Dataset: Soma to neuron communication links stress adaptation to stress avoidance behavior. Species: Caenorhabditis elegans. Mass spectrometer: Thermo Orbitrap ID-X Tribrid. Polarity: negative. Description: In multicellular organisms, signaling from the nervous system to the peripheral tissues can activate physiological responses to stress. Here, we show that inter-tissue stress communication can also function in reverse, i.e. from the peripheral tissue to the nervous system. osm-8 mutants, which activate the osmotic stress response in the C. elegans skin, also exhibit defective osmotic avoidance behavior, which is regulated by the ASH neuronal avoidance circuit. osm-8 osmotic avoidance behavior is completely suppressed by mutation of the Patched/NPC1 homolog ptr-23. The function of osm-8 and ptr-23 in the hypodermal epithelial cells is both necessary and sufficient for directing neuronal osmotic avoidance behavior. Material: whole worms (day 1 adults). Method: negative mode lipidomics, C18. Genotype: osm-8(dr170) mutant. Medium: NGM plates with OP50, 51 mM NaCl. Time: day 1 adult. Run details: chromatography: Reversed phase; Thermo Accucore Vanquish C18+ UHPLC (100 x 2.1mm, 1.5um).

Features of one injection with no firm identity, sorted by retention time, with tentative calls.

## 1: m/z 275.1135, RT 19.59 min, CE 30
mz:275.1132 ab:0.832 precursor, mz:139.0045 ab:0.661, mz:101.8897 ab:0.620, mz:59.0139 ab:1.000 C2H3O2-
Call: Best ion formula, uncertain: C12H19O7-. This scan alone may not settle the call. (p = 0.89) The spectrum may be mixed.

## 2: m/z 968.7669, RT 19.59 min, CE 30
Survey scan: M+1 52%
mz:704.5635 ab:0.067, mz:567.7106 ab:0.033, mz:456.0719 ab:0.032, mz:404.2689 ab:0.049, mz:325.6882 ab:0.035, mz:283.2552 ab:0.196, mz:282.2519 ab:0.610, mz:281.2856 ab:0.060 C19H37O-, mz:281.2484 ab:1.000 C18H33O2-, mz:269.2502 ab:0.093, mz:268.2366 ab:0.037, mz:267.2325 ab:0.285 C17H31O2-, mz:259.7691 ab:0.036, mz:255.2329 ab:0.079 C16H31O2-, mz:253.2174 ab:0.202 C16H29O2-, mz:152.9968 ab:0.035, mz:144.8719 ab:0.033
Call: C56H107NO9P-; most likely C56H108NO9P as [M-H]-. No structure assigned. This scan alone may not settle the call. (p = 0.71)

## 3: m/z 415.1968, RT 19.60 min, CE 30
mz:101.4029 ab:0.201, mz:99.8982 ab:0.193, mz:61.9773 ab:0.229, mz:59.0139 ab:1.000 C2H3O2-, mz:53.2812 ab:0.255
Call: Best ion formula, uncertain: C20H31O9-. (p = 0.64) The spectrum may be mixed.
